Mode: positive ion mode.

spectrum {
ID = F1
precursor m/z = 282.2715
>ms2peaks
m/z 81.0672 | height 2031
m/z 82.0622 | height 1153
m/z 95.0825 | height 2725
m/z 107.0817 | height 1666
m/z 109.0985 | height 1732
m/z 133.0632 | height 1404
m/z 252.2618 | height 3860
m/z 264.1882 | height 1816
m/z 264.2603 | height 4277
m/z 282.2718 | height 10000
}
Neutral losses: H2O to 264.2603, CH2O to 252.2618. No confident formula. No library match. Retention time: 364 s.

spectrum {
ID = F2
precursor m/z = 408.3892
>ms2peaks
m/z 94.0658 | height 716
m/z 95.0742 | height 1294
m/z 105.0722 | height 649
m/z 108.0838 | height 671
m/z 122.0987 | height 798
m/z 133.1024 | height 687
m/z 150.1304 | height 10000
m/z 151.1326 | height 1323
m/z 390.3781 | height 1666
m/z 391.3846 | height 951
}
Neutral losses: H2O to 390.3781. Low-mass fragments fit 94.0658 C6H8N+. No confident formula. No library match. Retention time: 575 s.

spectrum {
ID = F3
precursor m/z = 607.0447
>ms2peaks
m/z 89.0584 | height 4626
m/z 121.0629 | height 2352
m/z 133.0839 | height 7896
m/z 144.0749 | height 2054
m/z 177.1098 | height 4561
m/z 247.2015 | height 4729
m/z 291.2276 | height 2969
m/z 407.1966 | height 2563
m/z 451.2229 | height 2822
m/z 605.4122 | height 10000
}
Low-mass fragments fit 89.0584 C4H9O2+. Commonly read as 89.0584 (polyethylene glycol unit), though other structures fit. No confident formula. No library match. Retention time: 408 s.

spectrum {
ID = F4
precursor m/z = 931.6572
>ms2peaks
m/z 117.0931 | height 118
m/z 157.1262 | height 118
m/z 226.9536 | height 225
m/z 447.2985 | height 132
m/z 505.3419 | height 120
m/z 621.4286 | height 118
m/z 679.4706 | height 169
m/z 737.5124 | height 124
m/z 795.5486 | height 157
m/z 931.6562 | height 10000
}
No confident formula. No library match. Retention time: 644 s.

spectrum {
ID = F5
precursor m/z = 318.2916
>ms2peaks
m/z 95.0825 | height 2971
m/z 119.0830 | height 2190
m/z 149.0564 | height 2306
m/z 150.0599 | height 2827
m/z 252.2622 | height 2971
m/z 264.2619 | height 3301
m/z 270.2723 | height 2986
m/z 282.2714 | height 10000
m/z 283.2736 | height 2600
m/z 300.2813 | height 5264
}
Neutral losses: H2O to 300.2813, 2 H2O to 282.2714. No confident formula. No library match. Retention time: 352 s.

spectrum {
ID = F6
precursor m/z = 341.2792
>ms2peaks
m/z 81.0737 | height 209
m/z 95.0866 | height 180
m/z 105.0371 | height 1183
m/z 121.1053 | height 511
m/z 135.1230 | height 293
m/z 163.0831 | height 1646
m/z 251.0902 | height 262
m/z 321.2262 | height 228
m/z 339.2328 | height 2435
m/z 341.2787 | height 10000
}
Low-mass fragments fit 95.0866 C7H11+. No confident formula. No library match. Retention time: 424 s.

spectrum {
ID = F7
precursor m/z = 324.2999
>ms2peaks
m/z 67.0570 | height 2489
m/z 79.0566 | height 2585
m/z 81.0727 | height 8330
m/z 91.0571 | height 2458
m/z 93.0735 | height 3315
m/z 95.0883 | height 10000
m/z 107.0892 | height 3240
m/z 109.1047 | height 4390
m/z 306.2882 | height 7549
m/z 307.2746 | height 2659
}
Neutral losses: NH3 to 307.2746, H2O to 306.2882. No confident formula. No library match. Retention time: 428 s.

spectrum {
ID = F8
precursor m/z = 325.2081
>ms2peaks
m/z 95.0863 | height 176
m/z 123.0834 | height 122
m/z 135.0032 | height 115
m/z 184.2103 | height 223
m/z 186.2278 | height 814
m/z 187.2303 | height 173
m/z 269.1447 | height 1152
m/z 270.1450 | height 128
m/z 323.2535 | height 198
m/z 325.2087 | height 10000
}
Neutral losses: C4H8 to 269.1447. Low-mass fragments fit 95.0863 C7H11+. No confident formula. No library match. Retention time: 441 s.

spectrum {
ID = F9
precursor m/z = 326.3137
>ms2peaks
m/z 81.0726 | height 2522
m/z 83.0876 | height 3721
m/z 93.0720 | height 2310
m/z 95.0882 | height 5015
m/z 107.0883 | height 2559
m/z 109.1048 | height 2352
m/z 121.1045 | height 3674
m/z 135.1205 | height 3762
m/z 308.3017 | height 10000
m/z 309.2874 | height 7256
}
Neutral losses: NH3 to 309.2874, H2O to 308.3017. No confident formula. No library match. Retention time: 455 s.

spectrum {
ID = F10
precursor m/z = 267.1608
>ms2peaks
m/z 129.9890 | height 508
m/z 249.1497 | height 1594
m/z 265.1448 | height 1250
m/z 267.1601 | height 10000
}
Tentative composition C15H23O4+. Retention time: 636 s.

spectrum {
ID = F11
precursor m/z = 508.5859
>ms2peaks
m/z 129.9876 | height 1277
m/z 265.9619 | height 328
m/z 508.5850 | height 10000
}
Likely inorganic or metal-containing ion. A better scan would help confirm this. Retention time: 700 s.

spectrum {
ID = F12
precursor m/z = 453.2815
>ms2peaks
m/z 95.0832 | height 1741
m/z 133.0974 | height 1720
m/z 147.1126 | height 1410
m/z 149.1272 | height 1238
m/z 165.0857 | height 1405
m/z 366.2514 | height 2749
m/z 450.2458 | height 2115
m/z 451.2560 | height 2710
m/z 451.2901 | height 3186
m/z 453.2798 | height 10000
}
No confident formula. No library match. Retention time: 389 s.

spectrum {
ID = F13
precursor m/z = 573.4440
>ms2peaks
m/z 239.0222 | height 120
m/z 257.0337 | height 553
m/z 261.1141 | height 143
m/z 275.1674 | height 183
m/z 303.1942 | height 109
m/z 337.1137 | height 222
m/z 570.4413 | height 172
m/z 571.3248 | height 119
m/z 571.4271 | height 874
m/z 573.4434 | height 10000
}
Formula candidates: C38H57N2O2+ (74% of fragment height). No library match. Retention time: 523 s.

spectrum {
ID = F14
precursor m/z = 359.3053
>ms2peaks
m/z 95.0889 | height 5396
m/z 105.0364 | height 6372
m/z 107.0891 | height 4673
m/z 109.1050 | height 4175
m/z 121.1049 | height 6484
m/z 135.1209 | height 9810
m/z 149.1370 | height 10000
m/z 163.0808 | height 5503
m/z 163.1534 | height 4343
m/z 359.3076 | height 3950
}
Low-mass fragments fit 163.1534 C6H19N4O+. No confident formula. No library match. Retention time: 412 s.

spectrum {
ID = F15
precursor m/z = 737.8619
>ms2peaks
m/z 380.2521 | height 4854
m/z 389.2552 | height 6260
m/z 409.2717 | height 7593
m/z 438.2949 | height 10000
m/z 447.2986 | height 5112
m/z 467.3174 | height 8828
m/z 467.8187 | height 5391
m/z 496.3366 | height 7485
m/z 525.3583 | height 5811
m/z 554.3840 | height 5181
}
No confident formula. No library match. Retention time: 608 s.

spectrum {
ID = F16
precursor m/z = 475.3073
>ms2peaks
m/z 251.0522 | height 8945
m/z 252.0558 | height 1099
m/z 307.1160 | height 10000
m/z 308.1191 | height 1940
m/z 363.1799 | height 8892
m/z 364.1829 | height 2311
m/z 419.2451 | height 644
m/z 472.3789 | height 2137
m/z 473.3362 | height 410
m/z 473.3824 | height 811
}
Formula candidates: C28H43O6+ (62% of fragment height). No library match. Retention time: 471 s.

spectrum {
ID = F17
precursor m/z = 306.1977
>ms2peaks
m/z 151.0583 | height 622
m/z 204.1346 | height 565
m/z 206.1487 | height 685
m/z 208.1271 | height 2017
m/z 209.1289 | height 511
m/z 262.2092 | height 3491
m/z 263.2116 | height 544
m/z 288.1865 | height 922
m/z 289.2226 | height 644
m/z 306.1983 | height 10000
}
Neutral losses: H2O to 288.1865, CO2 to 262.2092. No confident formula. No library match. Retention time: 355 s.

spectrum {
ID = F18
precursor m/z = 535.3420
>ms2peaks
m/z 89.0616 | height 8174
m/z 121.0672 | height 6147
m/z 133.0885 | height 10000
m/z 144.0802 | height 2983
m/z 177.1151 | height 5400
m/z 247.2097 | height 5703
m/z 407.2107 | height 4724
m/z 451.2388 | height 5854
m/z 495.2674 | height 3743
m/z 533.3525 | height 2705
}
No confident formula. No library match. Retention time: 411 s.

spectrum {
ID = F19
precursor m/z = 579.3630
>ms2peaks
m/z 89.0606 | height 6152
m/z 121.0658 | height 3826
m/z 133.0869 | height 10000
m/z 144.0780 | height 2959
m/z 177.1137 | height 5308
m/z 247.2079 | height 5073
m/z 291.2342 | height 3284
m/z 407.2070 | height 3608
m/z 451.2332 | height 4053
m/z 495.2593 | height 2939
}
Low-mass fragments fit 89.0606 C4H9O2+. Commonly read as 89.0606 (polyethylene glycol unit), though other structures fit. No confident formula. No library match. Retention time: 409 s.

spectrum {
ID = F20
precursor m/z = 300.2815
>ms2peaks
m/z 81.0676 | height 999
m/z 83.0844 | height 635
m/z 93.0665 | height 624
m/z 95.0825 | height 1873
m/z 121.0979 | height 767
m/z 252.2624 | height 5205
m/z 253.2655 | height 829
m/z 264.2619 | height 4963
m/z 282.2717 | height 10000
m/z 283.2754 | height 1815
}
Neutral losses: H2O to 282.2717. Low-mass fragments fit 83.0844 C6H11+. No confident formula. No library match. Retention time: 364 s.

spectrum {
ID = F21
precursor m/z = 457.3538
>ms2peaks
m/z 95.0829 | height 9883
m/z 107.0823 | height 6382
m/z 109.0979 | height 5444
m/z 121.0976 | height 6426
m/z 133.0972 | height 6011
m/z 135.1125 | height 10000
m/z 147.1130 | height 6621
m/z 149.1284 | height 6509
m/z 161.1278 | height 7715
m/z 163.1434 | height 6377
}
No confident formula. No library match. Retention time: 379 s.

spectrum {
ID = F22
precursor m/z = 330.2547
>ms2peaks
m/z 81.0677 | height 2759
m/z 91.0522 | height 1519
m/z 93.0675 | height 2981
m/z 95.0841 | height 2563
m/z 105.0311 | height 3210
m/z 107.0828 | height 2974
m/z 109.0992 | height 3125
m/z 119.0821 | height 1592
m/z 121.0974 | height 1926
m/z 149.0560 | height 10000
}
No confident formula. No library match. Retention time: 349 s.

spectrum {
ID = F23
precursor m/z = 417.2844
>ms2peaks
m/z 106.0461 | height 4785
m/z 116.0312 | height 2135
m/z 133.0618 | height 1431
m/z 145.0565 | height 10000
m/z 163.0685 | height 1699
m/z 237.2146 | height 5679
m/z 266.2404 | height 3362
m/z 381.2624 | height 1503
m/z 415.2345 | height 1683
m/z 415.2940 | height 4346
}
Neutral losses: 2 H2O to 381.2624. No confident formula. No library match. Retention time: 374 s.

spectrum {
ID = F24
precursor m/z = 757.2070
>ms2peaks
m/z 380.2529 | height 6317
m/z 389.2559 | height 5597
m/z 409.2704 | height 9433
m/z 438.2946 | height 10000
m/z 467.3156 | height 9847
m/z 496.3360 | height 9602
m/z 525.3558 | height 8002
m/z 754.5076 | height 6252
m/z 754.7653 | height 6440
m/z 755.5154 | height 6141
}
No confident formula. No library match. Retention time: 649 s.

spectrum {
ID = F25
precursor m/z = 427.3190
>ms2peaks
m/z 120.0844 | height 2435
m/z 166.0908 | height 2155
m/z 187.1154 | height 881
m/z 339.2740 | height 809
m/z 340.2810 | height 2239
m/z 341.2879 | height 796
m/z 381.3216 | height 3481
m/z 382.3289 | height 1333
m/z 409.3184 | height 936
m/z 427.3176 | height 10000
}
Tentative composition C28H43O3+. This spectrum alone may not be enough to confirm it. Much of the strong signal is not assigned to this ion. Retention time: 481 s.

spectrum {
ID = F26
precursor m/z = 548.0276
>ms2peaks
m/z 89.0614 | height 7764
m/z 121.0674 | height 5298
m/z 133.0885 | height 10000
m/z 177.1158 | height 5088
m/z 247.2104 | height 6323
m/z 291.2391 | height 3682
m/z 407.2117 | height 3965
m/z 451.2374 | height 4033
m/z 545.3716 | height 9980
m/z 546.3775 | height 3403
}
Low-mass fragments fit 89.0614 C4H9O2+. Commonly read as 89.0614 (polyethylene glycol unit), though other structures fit. No confident formula. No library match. Retention time: 411 s.

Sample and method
Source: Homo sapiens
Acquired on: impact
This injection: material: feces; method: C18 reverse phase, positive ESI, Bruker Maxis Impact; extract: methanol-water (1:1); clinical group: healthy
Dataset: SEED Grants - - Fecal
Tags: GNPS, SEED Grants, Metabolomics, Fecal
